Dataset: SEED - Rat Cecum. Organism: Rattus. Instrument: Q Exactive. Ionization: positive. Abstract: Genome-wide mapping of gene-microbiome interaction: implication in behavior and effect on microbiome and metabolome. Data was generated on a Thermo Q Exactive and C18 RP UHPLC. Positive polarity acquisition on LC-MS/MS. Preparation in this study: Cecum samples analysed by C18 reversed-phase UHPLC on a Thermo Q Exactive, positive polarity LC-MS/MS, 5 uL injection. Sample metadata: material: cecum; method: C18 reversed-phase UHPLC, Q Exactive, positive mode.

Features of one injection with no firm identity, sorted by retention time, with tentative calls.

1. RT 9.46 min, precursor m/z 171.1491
(55.0547 3)
(72.0447 58) [C3H6NO+]
(72.9374 21)
(83.0855 15) [C6H11+]
(88.9320 4)
(89.0709 79) [C3H9N2O+]
(90.9479 4)
(99.9480 4)
(106.9427 3)
(116.9718 12)
(129.9582 3)
(130.9666 2)
(147.9686 4)
(148.9772 3)
(171.1492 100) [C9H19N2O+ (precursor)]
Interpretation: [M+H]+ of C9H18N2O; best candidate, uncertain: 3-Cyclohexyl-1,1-dimethylurea, CN(C)C(=O)NC1CCCCC1.
Chance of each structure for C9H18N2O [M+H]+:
3-Cyclohexyl-1,1-dimethylurea, CN(C)C(=O)NC1CCCCC1 0.59
other 0.41

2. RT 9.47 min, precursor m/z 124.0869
(83.0605 5) [C4H7N2+]
(84.0445 6)
(84.0556 1) [C3H6N3+]
(107.0604 3) [C6H7N2+]
(124.0869 100) [C6H10N3+ (precursor)]
Interpretation: The ion is C6H10N3+.

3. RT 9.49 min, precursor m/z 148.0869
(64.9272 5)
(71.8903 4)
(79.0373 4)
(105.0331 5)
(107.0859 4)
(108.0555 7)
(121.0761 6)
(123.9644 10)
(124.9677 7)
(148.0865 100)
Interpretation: Ion formula probably C8H10N3+.
